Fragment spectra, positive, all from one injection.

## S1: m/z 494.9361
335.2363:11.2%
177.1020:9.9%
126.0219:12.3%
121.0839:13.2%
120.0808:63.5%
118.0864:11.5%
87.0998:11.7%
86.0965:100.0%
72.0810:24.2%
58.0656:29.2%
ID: Small ions: 120.0808 C8H10N+, 118.0864 C5H12NO2+, 86.0965 C5H12N+, 72.0810 C4H10N+, 58.0656 C3H8N+. Formula: undetermined. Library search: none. Observed at 201 s.

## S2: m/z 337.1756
183.0844:4.6%
182.0812:95.9% "C9H12NO3+"
165.0742:5.1%
164.0706:100.0% "C9H10NO2+"
136.0757:8.8% "C8H10NO+"
124.0758:13.3% "C7H10NO+"
ID: Ion C17H25N2O5+, likely [M+H]+ of C17H24N2O5; structure open. This scan alone may not settle the call. (p = 0.71). Observed at 201 s.

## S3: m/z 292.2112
275.1392:13.1%
273.1076:9.7%
257.1290:8.2%
229.0748:22.9%
146.1176:40.8%
140.0682:8.2%
120.0809:100.0%
99.0446:8.6% "C5H7O2+"
93.0701:8.5% "C7H9+"
86.0966:38.5%
ID: The ion is C14H30NO5+. This scan alone may not settle the call. (p = 0.95). Observed at 201 s.

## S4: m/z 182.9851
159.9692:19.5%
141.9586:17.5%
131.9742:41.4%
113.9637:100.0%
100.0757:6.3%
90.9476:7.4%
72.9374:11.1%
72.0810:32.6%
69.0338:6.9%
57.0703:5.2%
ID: Reads as iron adduct ion (FeC5H7N2O2+). (p = 0.82). Observed at 202 s.

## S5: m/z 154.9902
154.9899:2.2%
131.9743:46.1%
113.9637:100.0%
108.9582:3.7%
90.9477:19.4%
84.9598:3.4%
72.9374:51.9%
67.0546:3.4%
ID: Likely inorganic or metal-containing ion. (p = 0.80). Observed at 202 s.

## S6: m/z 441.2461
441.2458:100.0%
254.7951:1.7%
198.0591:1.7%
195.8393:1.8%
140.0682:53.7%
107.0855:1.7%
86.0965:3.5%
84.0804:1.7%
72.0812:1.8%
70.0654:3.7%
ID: Small ions: 86.0965 C5H12N+, 70.0654 C4H8N+. Formula: undetermined. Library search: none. Observed at 204 s.

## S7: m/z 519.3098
467.2668:5.2%
466.2635:61.3% "C25H40NO5S+ (2 H2O + NH3 lost)"
448.2495:25.2%
341.2487:8.9% "C23H33O2+"
323.2373:32.6%
305.2269:8.0%
281.2270:8.5% "C21H29+"
161.1328:5.3% "C12H17+"
126.0220:100.0% "C2H8NO3S+"
86.0966:17.8% "C5H12N+"
ID: Ion C25H47N2O7S+, likely [M+NH4]+ of C25H43NO7S; structure open. Likely class: Steroids and steroid derivatives. (p = 0.72). Observed at 205 s.
Structure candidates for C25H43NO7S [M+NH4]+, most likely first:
10% CC(CC(=O)NCCS(=O)(=O)O)C1CCC2C3C(O)C(O)C4CC(O)CCC4(C)C3CCC12C (in silico)
8% CC(CC(=O)NCCS(=O)(=O)O)C1CCC2C3C(O)CC4CC(O)CCC4(C)C3CC(O)C12C
82% something else

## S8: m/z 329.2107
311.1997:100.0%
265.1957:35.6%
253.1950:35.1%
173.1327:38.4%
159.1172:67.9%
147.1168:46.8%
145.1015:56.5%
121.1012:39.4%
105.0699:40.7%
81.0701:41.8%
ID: Neutral losses: H2O to 311.1997, CH2O2 + H2O to 265.1957. Small ions: 173.1327 C13H17+, 159.1172 C12H15+, 147.1168 C11H15+, 145.1015 C11H13+, 121.1012 C9H13+, 105.0699 C8H9+, 81.0701 C6H9+. Formula: undetermined. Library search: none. Observed at 207 s.

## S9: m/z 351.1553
333.1440:8.7% "C17H21N2O5+ (H2O lost)"
305.1485:13.4% "C16H21N2O4+ (CH2O2 lost)"
287.1385:21.5% "C16H19N2O3+ (CH2O2 + H2O lost)"
245.1289:15.3% "C14H17N2O2+"
218.1179:35.1% "C13H16NO2+"
204.1024:7.9% "C12H14NO2+"
200.1070:15.4% "C13H14NO+"
166.0863:100.0% "C9H12NO2+"
164.0707:8.2% "C9H10NO2+"
148.0755:19.5% "C9H10NO+"
ID: Ion formula probably C17H23N2O6+. (p = 0.53). Observed at 207 s.

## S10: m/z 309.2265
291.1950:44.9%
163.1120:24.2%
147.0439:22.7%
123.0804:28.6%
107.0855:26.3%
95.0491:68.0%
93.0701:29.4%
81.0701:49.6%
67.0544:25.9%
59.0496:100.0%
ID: Small ions: 163.1120 C11H15O+, 123.0804 C8H11O+, 107.0855 C8H11+, 95.0491 C6H7O+, 93.0701 C7H9+, 81.0701 C6H9+, 67.0544 C5H7+, 59.0496 C3H7O+. Formula: undetermined. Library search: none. Observed at 207 s.

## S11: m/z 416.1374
291.1230:50.3% "C16H19O5+"
263.1278:18.7% "C15H19O4+"
259.0953:15.1% "C15H15O4+"
245.1859:17.6%
231.1016:24.3% "C14H15O3+"
211.0604:18.3% "C10H11O5+"
171.1131:13.6%
143.1179:22.4%
126.0221:17.8% "C2H8NO3S+"
86.0965:100.0% "C5H12N+"
ID: Ion C18H26NO8S+, likely [M+H]+ of C18H25NO8S; structure open. This scan alone may not settle the call. (p = 0.73). Observed at 208 s.
Structure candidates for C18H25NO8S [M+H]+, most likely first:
15% COC1=C(OC)C(=O)C(CC=C(C)CCC(=O)NCCS(=O)(=O)O)=C(C)C1=O (in silico)
85% something else

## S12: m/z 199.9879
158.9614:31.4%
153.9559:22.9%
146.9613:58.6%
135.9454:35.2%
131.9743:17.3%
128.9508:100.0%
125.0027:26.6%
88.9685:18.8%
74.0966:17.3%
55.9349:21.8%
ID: Likely inorganic or metal-containing ion. (p = 0.80). Observed at 208 s.

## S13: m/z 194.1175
194.1176:100.0% "C11H16NO2+ (precursor)"
170.9733:1.9%
136.0480:3.2%
135.0441:56.1% "C8H7O2+ (C3H9N lost)"
111.9683:1.5%
107.0489:2.5% "C7H7O+ (C4H9NO lost)"
89.0598:1.5%
58.0656:17.0% "C3H8N+"
ID: Tentatively (4-carboxyphenyl)methyl-trimethylazanium, C[N+](C)(C)Cc1ccc(C(=O)O)cc1 (C11H16NO2, [M]+). (p = 0.58). Observed at 209 s.
Structure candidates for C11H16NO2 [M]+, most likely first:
58% (4-carboxyphenyl)methyl-trimethylazanium, C[N+](C)(C)Cc1ccc(C(=O)O)cc1
6% (3-carboxyphenyl)methyl-trimethylazanium, C[N+](C)(C)Cc1cccc(C(=O)O)c1
36% something else

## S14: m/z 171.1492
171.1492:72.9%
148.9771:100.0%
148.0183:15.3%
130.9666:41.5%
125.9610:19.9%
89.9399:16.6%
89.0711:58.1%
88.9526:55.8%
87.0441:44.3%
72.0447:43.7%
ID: Ion C9H19N2O+, likely [M+H]+ of C9H18N2O; structure open. Some main peaks are unassigned, so the spectrum may be mixed. Observed at 209 s.

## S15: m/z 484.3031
484.3038:100.0% "C24H42N3O7+ (precursor)"
438.2940:16.0%
156.0768:21.3% "C6H10N3O2+"
140.0681:34.7%
126.0219:5.5%
120.0807:15.3% "C8H10N+"
110.0713:56.0% "C5H8N3+"
95.0601:5.3% "C5H7N2+"
86.0965:15.2% "C5H12N+"
70.0653:12.5% "C4H8N+"
ID: Ion formula probably C24H42N3O7+. This scan alone may not settle the call. (p = 0.58). Observed at 209 s.

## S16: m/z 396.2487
396.2499:16.5% "C20H34N3O5+ (precursor)"
175.1081:11.2% "C7H15N2O3+"
171.1135:4.9% "C8H15N2O2+"
167.0813:10.2% "C8H11N2O2+"
143.1180:15.7% "C7H15N2O+"
120.0808:20.9% "C8H10N+"
116.0708:11.9% "C5H10NO2+"
86.0963:18.6% "C5H12N+"
72.0811:100.0% "C4H10N+"
70.0654:16.2% "C4H8N+"
ID: Ion C20H34N3O5+, likely [M+H]+ of C20H33N3O5; structure open. This scan alone may not settle the call. (p = 0.88). Observed at 210 s.
Structure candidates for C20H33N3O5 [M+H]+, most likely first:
16% O=C(O)CCCCCCCCCCCCC(=O)NC(Cc1cnc[nH]1)C(=O)O (in silico)
84% something else

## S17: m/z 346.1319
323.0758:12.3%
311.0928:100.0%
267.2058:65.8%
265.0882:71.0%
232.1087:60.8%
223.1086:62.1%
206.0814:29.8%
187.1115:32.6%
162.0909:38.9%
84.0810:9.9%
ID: Ion formula probably C15H24NO6S+. Observed at 211 s.

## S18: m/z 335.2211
317.2100:25.0% "C20H29O3+ (H2O lost)"
299.1997:100.0% "C20H27O2+ (2 H2O lost)"
281.1894:23.8% "C20H25O+ (3 H2O lost)"
271.2043:17.7%
253.1948:52.9% "C19H25+ (CH6O4 lost)"
159.1171:27.8% "C12H15+"
145.1012:23.2% "C11H13+"
133.1013:19.3% "C10H13+"
130.0651:63.5%
81.0700:18.0% "C6H9+"
ID: Ion C20H31O4+, likely [M+H]+ of C20H30O4; structure open. (p = 0.85). Observed at 212 s.
Structure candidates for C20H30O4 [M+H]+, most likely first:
7% CC12CCC(O)CC1=CCC1C2CCC2(C)C1CCC2(O)C(=O)O
5% CC12CC(=O)C3C(CCC4CC(O)CCC43C)C1CCC2C(=O)O
88% something else

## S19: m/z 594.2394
496.2727:20.9% "C26H42NO6S+ (H2O4S lost)"
478.2617:100.0%
460.2507:16.4% "C23H40O7S+•"
353.2473:78.5% "C24H33O2+"
335.2363:64.9% "C24H31O+"
307.2408:22.1% "C23H31+"
243.1742:24.1% "C17H23O+"
229.1584:20.5% "C16H21O+"
208.0637:26.1% "C7H14NO4S+"
126.0219:97.9% "C2H8NO3S+"
ID: Ion C26H44NO10S2+, likely [M+H]+ of C26H43NO10S2; structure open. Likely class: Steroids and steroid derivatives. (p = 0.90). Observed at 213 s.
Structure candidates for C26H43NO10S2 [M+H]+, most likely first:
8% CC(CCC(=O)NCCS(=O)(=O)O)C1CCC2C3C(OS(=O)(=O)O)CC4CC(=O)CCC4(C)C3CC(O)C12C (in silico)
7% CC(CCC(=O)NCCS(=O)(=O)O)C1CCC2C3C(O)C=C4CC(OS(=O)(=O)O)CCC4(C)C3CC(O)C12C
6% CC(CCC(=O)NCCS(=O)(=O)O)C1CCC2C3C(O)CC4CC(=O)CCC4(C)C3CC(OS(=O)(=O)O)C12C (in silico)
79% something else

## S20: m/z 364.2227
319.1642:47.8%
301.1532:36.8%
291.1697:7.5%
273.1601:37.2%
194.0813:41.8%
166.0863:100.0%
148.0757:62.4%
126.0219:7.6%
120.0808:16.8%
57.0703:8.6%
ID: Neutral losses: C2H7N to 319.1642, C3H9NO2 to 273.1601. Formula candidates: C19H30N3O4+ 0.67. Top candidate: [M+H]+ of C19H29N3O4. If C19H30N3O4+: fragments: 319.1642 C17H23N2O4+, 291.1697 C16H23N2O3+, 273.1601 C16H21N2O2+, 194.0813 C10H12NO3+, 166.0863 C9H12NO2+, 148.0757 C9H10NO+, 120.0808 C8H10N+, 57.0703 C4H9+. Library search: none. Observed at 213 s.

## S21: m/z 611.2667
514.2830:12.0% "C26H44NO7S+ (H3NO3S lost)"
496.2723:16.3%
479.2660:15.1%
478.2618:100.0%
353.2475:37.8%
335.2365:26.2%
243.1736:15.2% "C17H23O+"
229.1588:10.8% "C16H21O+"
208.0637:12.6% "C7H14NO4S+"
126.0219:48.9% "C2H8NO3S+"
ID: Ion C26H47N2O10S2+, likely [M+NH4]+ of C26H43NO10S2; structure open. Likely class: Steroids and steroid derivatives. (p = 0.95). Observed at 214 s.
Structure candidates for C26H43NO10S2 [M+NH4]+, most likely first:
10% Taurocholenate sulfate, CC(C=CC(=O)NCCS(=O)(=O)O)C1CCC2C3C(O)CC4CC(OS(=O)(=O)O)CCC4(C)C3CC(O)C12C
7% CC(CCC(=O)NCCS(=O)(=O)O)C1CCC2C3C(OS(=O)(=O)O)CC4CC(=O)CCC4(C)C3CC(O)C12C (in silico)
4% CC(CCC(=O)NCCS(=O)(=O)O)C1CCC2C3C(O)CC4CC(=O)CCC4(C)C3CC(OS(=O)(=O)O)C12C (in silico)
79% something else

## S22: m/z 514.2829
478.2626:30.3% "C26H40NO5S+ (2 H2O lost)"
460.2496:17.5%
371.2597:11.3%
353.2479:42.8% "C24H33O2+"
335.2367:41.9% "C24H31O+"
317.2250:10.5% "C24H29+"
211.1481:10.1% "C16H19+"
208.0632:13.1% "C7H14NO4S+"
159.1170:12.2% "C12H15+"
126.0219:100.0% "C2H8NO3S+"
ID: Tentatively 7-oxo-taurodeoxycholate, CC(CCC(=O)NCCS(=O)(=O)O)C1CCC2C3C(=O)CC4CC(O)CCC4(C)C3CC(O)C12C (C26H43NO7S, [M+H]+). Likely class: Steroids and steroid derivatives. (p = 0.51). Observed at 214 s.
Structure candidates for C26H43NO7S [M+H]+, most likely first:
51% 7-oxo-taurodeoxycholate, CC(CCC(=O)NCCS(=O)(=O)O)C1CCC2C3C(=O)CC4CC(O)CCC4(C)C3CC(O)C12C
49% something else

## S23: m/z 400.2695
347.2216:67.5% "C21H31O4+ (2 H2O + NH3 lost)"
329.2104:100.0% "C21H29O3+ (H9NO3 lost)"
283.2056:14.8% "C20H27O+"
271.2051:57.0% "C19H27O+"
255.2075:14.3%
254.2022:54.5% "C19H26+•"
253.1948:60.4% "C19H25+"
161.1323:36.5% "C12H17+"
159.1171:20.0% "C12H15+"
147.1169:14.2% "C11H15+"
ID: [M+NH4]+ of C21H34O6; a weak lead is CC12CCC(O)CC1CCC1C2C(O)CC2(C)C1CCC2(O)C(O)C(=O)O or something close to it. Likely class: Steroids and steroid derivatives. (p = 0.52). Observed at 215 s.
Structure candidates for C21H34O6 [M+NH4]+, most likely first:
37% CC12CCC(O)CC1CCC1C2C(O)CC2(C)C1CCC2(O)C(O)C(=O)O
63% something else

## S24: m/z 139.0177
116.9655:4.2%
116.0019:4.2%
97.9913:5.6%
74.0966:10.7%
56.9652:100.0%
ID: Likely inorganic or metal-containing ion. (p = 0.80). Observed at 216 s.

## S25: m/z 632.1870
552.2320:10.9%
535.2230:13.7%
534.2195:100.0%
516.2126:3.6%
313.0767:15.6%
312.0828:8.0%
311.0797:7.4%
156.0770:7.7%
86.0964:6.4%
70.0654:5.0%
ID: Neutral losses: SO3 to 552.2320. Small ions: 156.0770 C6H10N3O2+, 86.0964 C5H12N+, 70.0654 C4H8N+. Formula: undetermined. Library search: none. Observed at 218 s.

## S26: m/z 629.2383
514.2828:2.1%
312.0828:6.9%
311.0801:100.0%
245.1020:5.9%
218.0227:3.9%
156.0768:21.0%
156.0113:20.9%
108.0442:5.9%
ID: Ion formula probably C36H37O10+. This ion alone may not settle the call. Some main peaks are unassigned, so the spectrum may be mixed. Observed at 219 s.

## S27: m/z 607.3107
482.2275:30.7% "C26H32N3O6+"
464.2217:22.9% "C31H30NO3+"
360.1625:9.8%
359.1597:100.0% "C19H23N2O5+"
346.1909:9.5% "C22H24N3O+"
331.1611:9.2% "C13H23N4O6+"
330.1565:10.7% "C18H22N2O4+•"
226.8167:8.4%
86.0965:8.9% "C5H12N+"
70.0654:16.3% "C4H8N+"
ID: Ion C33H43N4O7+, likely [M+H]+ of C33H42N4O7; structure open. Likely class: Tetrapyrroles and derivatives. (p = 0.84). Observed at 220 s.

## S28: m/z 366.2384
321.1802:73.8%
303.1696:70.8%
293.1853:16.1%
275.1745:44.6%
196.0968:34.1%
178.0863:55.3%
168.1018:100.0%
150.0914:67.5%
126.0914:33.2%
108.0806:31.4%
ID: Neutral losses: C2H7N to 321.1802, C3H9NO2 to 275.1745. Formula candidates: C19H32N3O4+ 0.76. Top candidate: [M+H]+ of C19H31N3O4. If C19H32N3O4+: fragment formulas: 321.1802 C17H25N2O4+, 303.1696 C17H23N2O3+, 293.1853 C16H25N2O3+, 275.1745 C16H23N2O2+, 196.0968 C10H14NO3+, 178.0863 C10H12NO2+, 168.1018 C9H14NO2+, 150.0914 C9H12NO+, 126.0914 C7H12NO+, 108.0806 C7H10N+. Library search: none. Observed at 221 s.

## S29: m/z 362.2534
345.2072:46.2%
309.2056:67.4% "C18H29O4+ (2 H2O + NH3 lost)"
291.1945:100.0% "C18H27O3+ (H9NO3 lost)"
273.1835:36.4%
175.1118:87.1% "C12H15O+"
147.1166:42.5% "C11H15+"
137.0960:38.9% "C9H13O+"
121.1012:41.9% "C9H13+"
109.0650:41.8% "C7H9O+"
81.0700:81.2% "C6H9+"
ID: [M+NH4]+ of C18H32O6; a weak lead is delta14-9-PhytoF, CCC(O)C=CC(O)C1CC(O)C(CCCCCCCC(=O)O)O1 or something close to it. (p = 0.58). Observed at 221 s.
Structure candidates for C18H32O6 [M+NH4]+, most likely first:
13% delta14-10-PhytoF, CCC(O)C=CC1OC(C(O)CCCCCCCC(=O)O)CC1O
9% delta14-9-PhytoF, CCC(O)C=CC(O)C1CC(O)C(CCCCCCCC(=O)O)O1
4% delta10-13-PhytoF, CCC1OC(C(O)C=CC(O)CCCCCCCC(=O)O)CC1O
4% FA 18:2+4O, CCC(O)C1CC(O)C(C=CC(O)CCCCCCCC(=O)O)O1
70% something else

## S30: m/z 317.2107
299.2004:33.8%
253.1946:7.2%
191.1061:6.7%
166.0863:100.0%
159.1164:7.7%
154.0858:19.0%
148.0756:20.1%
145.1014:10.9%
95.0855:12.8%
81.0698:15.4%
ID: The ion is C20H29O3+. Possibly formed in the source. Some main peaks are unassigned, so the spectrum may be mixed. Observed at 223 s.

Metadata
Sample origin: Mus musculus
MS platform: Q Exactive
Preparation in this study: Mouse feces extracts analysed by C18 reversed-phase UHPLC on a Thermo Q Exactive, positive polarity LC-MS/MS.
Sample metadata: material: feces; medium: high-fat diet
Title: SEED - Fpr1
Accession: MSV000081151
